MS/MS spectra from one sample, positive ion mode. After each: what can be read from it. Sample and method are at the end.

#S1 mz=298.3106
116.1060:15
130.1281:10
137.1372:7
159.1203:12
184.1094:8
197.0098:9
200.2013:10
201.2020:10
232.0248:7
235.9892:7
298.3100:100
C19H40NO+; most likely C19H39NO as [M+H]+. No structure assigned. RT = 8.0 min

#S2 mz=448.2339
95.0841:2
98.0564:3
121.1015:3
123.0792:2
123.1131:3
139.0406:4
165.1289:4 [C11H17O+]
167.9947:100 [C7H6NS2+]
168.0452:3
168.9964:11
169.9949:11
177.1587:2
202.0816:4
210.9289:2
217.0870:4
219.0479:5 [C12H11O2S+]
221.2195:2
263.2343:6
292.1090:5
341.0153:2
345.0049:3
359.0181:2
432.2188:4
432.2442:4
433.2395:3
446.3581:3
C25H38NO2S2+; most likely C25H37NO2S2 as [M+H]+. No structure assigned. Confidence 0.74. RT = 8.3 min.
Structure candidates for C25H37NO2S2 [M+H]+, most likely first: CCCCCCC(O)CC=CCCCCCCCC(=O)Sc1nc2ccccc2s1 (in silico) 0.19; something else 0.81

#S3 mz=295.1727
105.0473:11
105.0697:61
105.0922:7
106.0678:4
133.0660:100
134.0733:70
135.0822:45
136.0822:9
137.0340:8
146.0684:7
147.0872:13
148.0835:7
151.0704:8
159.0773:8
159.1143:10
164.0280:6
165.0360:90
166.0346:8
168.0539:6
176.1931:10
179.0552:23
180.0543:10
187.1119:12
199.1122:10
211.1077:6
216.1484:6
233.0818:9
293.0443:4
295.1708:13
By mass alone: 105.0922 C5H13O2+, 105.0697 C8H9+. Formula candidates: C17H27O2S+ (50% of fragment height). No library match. RT = 8.3 min

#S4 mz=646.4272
150.1289:2 [C10H16N+]
188.1357:3
207.1395:3 [C13H19O2+]
216.1380:7 [C14H18NO+]
217.1415:3
218.1503:3 [C12H21NNaO+]
234.1454:8 [C12H21NNaO2+]
235.1441:4
244.1329:6
260.1254:6 [C13H19NNaO3+]
262.1446:12 [C15H20NO3+]
278.1300:5
280.1527:16
281.1562:10
298.1602:3 [C22H20N+]
300.1259:2
305.1724:3 [C16H26NaO4+]
360.1389:3
414.2610:8 [C23H37NNaO4+]
472.2647:3 [C25H39NNaO6+]
474.2812:17 [C25H41NNaO6+]
475.2897:8 [C25H42NNaO6+•]
526.3933:8 [C33H52NO4+]
527.4053:3 [C32H56NaO4+]
532.2944:2
534.3057:13 [C27H45NNaO8+]
535.2928:6
584.3984:4
585.3971:4
586.3348:2
586.4094:48 [C33H57NNaO6+ loss of C2H4O2]
587.4095:10
588.4055:4
590.3958:4
644.4239:9
646.4259:100
Best ion formula, uncertain: C35H61NNaO8+. Confidence 0.69. RT = 8.4 min

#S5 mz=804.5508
109.1008:6 [C8H13+]
116.0612:8
137.1298:7
146.9803:100
147.1161:8 [C11H15+]
147.9889:6
163.1034:9
184.0728:61
185.0798:13
193.1616:7
280.1540:7
284.0000:17
330.2524:8
465.2408:14
549.4894:10
561.3912:6
573.4859:9
575.4858:13
599.5034:31
600.5039:22
601.5082:9
607.4146:9
621.4835:79
622.3566:7
622.4900:35 [C35H70NNaO4P+]
623.4771:10
623.5385:8
635.5014:6
717.4467:10 [C39H67NaO8P+ loss of C5H13N]
718.4447:10 [C38H66NNaO8P+ loss of C6H14]
745.4747:52 [C41H71NaO8P+ loss of C3H9N]
746.4706:12 [C40H70NNaO8P+ loss of C4H10]
747.4942:11 [C41H73NaO8P+ loss of C3H7N]
748.4462:7
750.4445:6
804.5624:58
Ion formula C44H80NNaO8P+; adduct and structure open. Class: Glycerophospholipids. Confidence 0.98. RT = 8.4 min

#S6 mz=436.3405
139.1075:4
149.0233:100 [C8H5O3+]
152.1132:8
189.9861:6
190.1357:8
194.9930:11
199.1122:6 [C14H15O+]
215.1402:8
221.2009:10
231.2291:8
258.8167:8
270.2749:7
278.0971:6
282.0909:6
289.2793:8
312.0876:9
348.3315:5
356.3648:3
377.1498:11
388.3322:7
418.2271:6
433.3185:7
434.3918:6
Best ion formula, uncertain: C26H46NO4+. This scan alone may not settle the call. Confidence 0.82. RT = 8.5 min

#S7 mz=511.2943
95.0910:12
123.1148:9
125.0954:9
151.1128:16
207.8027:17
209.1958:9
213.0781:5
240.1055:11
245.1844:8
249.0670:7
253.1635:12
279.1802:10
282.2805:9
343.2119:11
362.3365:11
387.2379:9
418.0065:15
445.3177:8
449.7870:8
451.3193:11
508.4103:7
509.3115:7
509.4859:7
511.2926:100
Ion formula C29H45NaO4P+; adduct and structure open. Another ion of the same compound would help confirm this. RT = 8.6 min

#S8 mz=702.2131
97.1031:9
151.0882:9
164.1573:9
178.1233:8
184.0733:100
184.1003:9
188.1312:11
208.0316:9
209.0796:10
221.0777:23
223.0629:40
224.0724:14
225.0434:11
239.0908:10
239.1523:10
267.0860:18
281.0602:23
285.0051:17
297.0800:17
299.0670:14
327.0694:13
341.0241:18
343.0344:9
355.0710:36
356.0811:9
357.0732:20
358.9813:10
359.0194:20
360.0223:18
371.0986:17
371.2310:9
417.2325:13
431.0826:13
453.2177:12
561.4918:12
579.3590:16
Reads as siloxane background ion. This scan alone may not settle the call. Confidence 0.93. RT = 8.7 min

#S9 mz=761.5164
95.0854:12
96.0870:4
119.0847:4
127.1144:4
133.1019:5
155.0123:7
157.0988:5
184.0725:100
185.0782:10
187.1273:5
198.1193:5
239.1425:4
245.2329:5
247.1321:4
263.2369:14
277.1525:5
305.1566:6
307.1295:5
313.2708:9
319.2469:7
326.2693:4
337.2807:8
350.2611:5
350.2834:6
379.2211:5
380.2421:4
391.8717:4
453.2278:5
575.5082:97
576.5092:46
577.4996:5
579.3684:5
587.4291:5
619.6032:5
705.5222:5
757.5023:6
Tentatively the lipid PS 34:2 (C40H74NO10P, [M+H]+). The selected precursor is its M+1 isotope peak. Confidence 0.60. RT = 8.9 min

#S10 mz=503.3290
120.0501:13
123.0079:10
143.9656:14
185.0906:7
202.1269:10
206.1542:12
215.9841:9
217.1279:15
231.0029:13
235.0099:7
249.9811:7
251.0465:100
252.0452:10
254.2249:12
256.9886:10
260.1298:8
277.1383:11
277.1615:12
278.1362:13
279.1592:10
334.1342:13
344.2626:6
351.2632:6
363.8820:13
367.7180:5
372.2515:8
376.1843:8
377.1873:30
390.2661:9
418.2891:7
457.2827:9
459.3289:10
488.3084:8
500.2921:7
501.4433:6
Best ion formula, uncertain: C30H48O4P+. This scan alone may not settle the call. RT = 9.0 min

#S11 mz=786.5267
95.0867:7 [C7H11+]
109.1026:4
116.0700:13 [C5H10NO2+]
123.1153:2
135.1178:5 [C10H15+]
137.1301:3
149.1347:4
161.1328:2
184.0733:100 [C5H15NO4P+]
185.0774:8
195.1775:2
207.9959:3
219.2076:2
220.2133:2
237.2192:10
263.2364:8 [C18H31O+]
311.2522:2
337.2703:3
352.2820:3
378.2980:6
573.4019:2
573.4893:94 [C37H65O4+]
574.4917:44
575.4965:8
727.5320:3
786.5273:2 [precursor]
Likely the lipid PS 36:3 (C42H76NO10P, [M+H]+). Confidence 0.87. RT = 9.1 min

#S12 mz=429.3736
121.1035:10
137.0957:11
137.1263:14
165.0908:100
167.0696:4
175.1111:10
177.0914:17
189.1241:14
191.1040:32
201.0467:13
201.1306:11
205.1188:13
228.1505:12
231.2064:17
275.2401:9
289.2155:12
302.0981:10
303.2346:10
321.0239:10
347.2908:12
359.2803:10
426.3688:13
Best ion formula, uncertain: C29H49O2+. Much of the strong signal is not assigned to this ion. RT = 9.2 min

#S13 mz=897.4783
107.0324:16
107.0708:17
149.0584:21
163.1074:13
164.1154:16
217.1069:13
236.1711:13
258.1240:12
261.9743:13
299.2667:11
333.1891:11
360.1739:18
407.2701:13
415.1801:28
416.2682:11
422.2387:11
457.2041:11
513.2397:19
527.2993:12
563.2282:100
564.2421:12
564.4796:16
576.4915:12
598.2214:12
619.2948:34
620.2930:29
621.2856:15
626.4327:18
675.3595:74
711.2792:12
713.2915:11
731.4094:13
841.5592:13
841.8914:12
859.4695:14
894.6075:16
By mass alone: 163.1074 C6H15N2O3+, 107.0708 C4H11O3+. Formula: undetermined. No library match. RT = 9.2 min

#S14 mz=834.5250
120.9639:4
138.0500:10
218.0198:3
236.0284:100 [C5H12NNaO6P+]
237.0328:8
439.2141:4
575.5042:2
599.4979:11
600.5029:2
621.4838:12
622.4869:3
623.4921:3
719.4549:7
720.4773:2
834.5253:10 [precursor]
C44H78NNaO10P+; most likely C44H78NO10P as [M+Na]+. No structure assigned. Confidence 0.74. RT = 9.2 min

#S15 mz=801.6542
139.0760:8 [C8H11O2+]
146.9780:9
170.1036:12
182.1887:9
184.0754:15 [C12H10NO+]
195.1171:8 [C15H15+]
246.1395:12 [C19H18+•]
248.2409:9
259.2475:29
267.0571:10
276.2679:100 [C19H34N+]
277.2531:26 [C19H33O+]
277.2728:36
281.2279:9 [C21H29+]
294.2717:8
300.2898:25 [C18H38NO2+]
317.2250:9
339.3018:9 [C20H39N2O2+]
348.1205:9
366.3354:13 [C23H44NO2+]
367.2927:8
367.3379:12 [C27H43+]
396.3583:14
434.3682:8
522.3739:9
558.5250:40
559.5396:25 [C33H71N2O4+]
560.5216:13 [C33H70NO5+]
576.5362:31 [C37H70NO3+]
577.5386:19
591.5043:10
621.4881:10
719.5735:10 [C39H79N2O9+ loss of C6H10]
738.5773:18
743.4893:10
798.0973:9
Tentatively the lipid HexCer 39:2;O3 (C45H85NO9, [M+NH4]+). Confidence 0.58. RT = 9.3 min

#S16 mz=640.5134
121.0653:27 [C8H9O+]
125.0081:13 [C2H5O6+]
138.0546:10 [C7H8NO2+]
141.9398:10
151.0760:9 [C9H11O2+]
156.0661:80 [C7H10NO3+]
168.0822:16 [C12H10N+]
184.0586:65
193.0466:15
202.0698:100 [C8H12NO5+]
203.0640:21
211.0508:10
213.0991:15 [C10H15NO4+•]
229.0645:11
240.1887:13 [C18H24+•]
268.1866:44
275.1967:9
286.2051:23
288.2034:14
296.1851:36 [C16H26NO4+]
314.2034:57 [C24H26+•]
317.1890:12 [C23H25O+]
327.1848:14
337.1200:11
353.2465:10
373.3002:13
398.3311:24
399.2504:22
426.3195:36 [C24H44NO5+]
428.3161:25
444.3137:13
444.3875:12
538.4478:11 [C32H60NO5+]
556.4576:10 [C32H62NO6+ loss of C5H8O]
557.4631:15
637.5578:11
C37H70NO7+; most likely C37H69NO7 as [M+H]+. No structure assigned. Confidence 0.71. RT = 9.4 min

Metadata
Organism: Trachymyrmex septentrionalis fungus garden (with Leucoagaricus fungus)
Mass spectrometer: maXis
Latitude and longitude as deposited: 33.08 N, 81.77 W
Setting: Georgia (colony collection site)
Material: fungus garden
Method: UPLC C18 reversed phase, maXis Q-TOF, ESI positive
Health: healthy
Extract: dichloromethane-methanol 2:1
Data set: Fungus-growing T. septentrionalis Gardens Extracts LC-MS/MS
MassIVE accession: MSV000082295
